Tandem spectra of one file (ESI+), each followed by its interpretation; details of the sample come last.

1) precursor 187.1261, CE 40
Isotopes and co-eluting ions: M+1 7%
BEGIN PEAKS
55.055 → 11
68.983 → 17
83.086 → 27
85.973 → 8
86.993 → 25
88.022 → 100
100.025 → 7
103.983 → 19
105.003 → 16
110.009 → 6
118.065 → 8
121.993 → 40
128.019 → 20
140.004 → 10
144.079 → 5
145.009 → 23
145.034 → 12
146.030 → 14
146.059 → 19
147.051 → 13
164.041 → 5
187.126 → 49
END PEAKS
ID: Tentative composition C9H19N2S+. The call may need more than this one scan. Some main peaks are unassigned, so the spectrum may be mixed. RT = 5.9 min

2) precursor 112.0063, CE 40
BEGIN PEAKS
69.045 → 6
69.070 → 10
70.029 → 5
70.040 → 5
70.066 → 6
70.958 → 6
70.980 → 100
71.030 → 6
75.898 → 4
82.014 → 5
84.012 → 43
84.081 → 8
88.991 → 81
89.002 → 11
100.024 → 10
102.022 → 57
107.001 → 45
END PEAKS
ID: Likely calcium adduct ion: CaC3H6NO+. Confidence 0.65. RT = 5.9 min

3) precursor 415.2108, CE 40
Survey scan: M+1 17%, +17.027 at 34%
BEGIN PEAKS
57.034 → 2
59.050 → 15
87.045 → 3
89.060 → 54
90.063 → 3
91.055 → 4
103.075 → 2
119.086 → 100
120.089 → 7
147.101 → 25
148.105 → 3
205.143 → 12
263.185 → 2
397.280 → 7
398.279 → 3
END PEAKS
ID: Tentative composition C24H31O6+. Confidence 0.79. RT = 5.9 min.
Peaks: 205.143 = C10H21O4+ | 147.101 = C7H15O3+ | 119.086 = C9H11+ | 91.055 = C7H7+ | 59.050 = C3H7O+

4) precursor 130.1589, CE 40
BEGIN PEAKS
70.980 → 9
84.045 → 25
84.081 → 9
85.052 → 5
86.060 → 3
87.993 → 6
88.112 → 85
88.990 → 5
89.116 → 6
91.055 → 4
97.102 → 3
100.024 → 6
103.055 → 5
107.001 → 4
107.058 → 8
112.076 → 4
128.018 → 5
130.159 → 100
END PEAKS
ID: Tentative composition C8H20N+. A better scan would help confirm this. Confidence 0.83. The spectrum may be mixed. RT = 5.9 min.
Peaks: 130.159 = C8H20N+ precursor | 88.112 = C5H14N+ (loss of C3H6)

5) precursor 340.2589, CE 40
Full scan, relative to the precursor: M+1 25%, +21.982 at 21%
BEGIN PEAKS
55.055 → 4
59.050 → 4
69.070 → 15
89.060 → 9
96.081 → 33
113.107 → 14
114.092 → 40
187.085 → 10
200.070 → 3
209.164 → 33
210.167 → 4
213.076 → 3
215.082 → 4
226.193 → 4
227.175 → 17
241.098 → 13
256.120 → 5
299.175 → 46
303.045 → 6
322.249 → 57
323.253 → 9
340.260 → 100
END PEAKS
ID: Tentatively O=C1CCCCCNC(=O)CCCCCNC(=O)CCCCCN1 (C18H33N3O3, [M+H]+). Confidence 0.62. RT = 5.9 min.
Possible structures (probability): 62% O=C1CCCCCNC(=O)CCCCCNC(=O)CCCCCN1 as [M+H]+ | 3% 6-[6-(6-aminohexanoylamino)hexanoylamino]hexanoic acid, NCCCCCC(=O)NCCCCCC(=O)NCCCCCC(=O)O as [M+H-H2O]+ | 35% something else
Peaks: 340.260 = C18H34N3O3+ precursor | 322.249 = C18H32N3O2+ (loss of H2O) | 227.175 = C12H23N2O2+ | 209.164 = C12H21N2O+ | 114.092 = C6H12NO+ | 113.107 = C6H13N2+ | 96.081 = C6H10N+ | 69.070 = C5H9+ | 59.050 = C3H7O+ | 55.055 = C4H7+

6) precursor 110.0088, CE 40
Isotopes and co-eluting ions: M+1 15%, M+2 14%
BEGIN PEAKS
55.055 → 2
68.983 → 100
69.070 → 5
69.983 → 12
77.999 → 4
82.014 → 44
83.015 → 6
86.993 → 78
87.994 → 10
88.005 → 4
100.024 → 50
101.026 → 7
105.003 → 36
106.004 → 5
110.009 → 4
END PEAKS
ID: Likely magnesium adduct ion: MgC3H4NO2+. Confidence 0.88. RT = 5.9 min

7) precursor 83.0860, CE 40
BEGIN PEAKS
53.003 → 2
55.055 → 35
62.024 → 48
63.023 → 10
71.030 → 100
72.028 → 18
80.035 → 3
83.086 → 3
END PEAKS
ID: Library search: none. No confident formula. Precursor loses C2H4 to 55.055. By mass alone: 55.055 C4H7+. The spectrum may be mixed. RT = 5.9 min

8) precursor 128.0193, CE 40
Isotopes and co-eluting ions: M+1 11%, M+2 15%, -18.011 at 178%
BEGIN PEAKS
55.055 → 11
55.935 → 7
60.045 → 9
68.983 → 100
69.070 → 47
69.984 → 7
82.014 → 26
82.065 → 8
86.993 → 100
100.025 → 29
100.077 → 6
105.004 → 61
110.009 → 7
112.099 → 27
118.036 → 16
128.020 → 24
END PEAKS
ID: Likely magnesium adduct ion: MgC3H6NO3+. Confidence 0.82. RT = 5.9 min

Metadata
Organism: Homo sapiens
Mass spectrometer: Thermo Orbitrap Exploris 120
Preparation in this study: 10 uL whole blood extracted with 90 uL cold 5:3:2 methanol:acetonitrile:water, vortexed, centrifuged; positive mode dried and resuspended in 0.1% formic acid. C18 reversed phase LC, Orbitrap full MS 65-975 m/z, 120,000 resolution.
Material: whole blood
Method: positive ion mode, C18
Run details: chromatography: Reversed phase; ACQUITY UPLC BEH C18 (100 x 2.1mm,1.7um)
Data set: Metabolomics characterization of blood samples from patients with maple syrup urine disease (MSUD) in comparison to healthy controls
Accession: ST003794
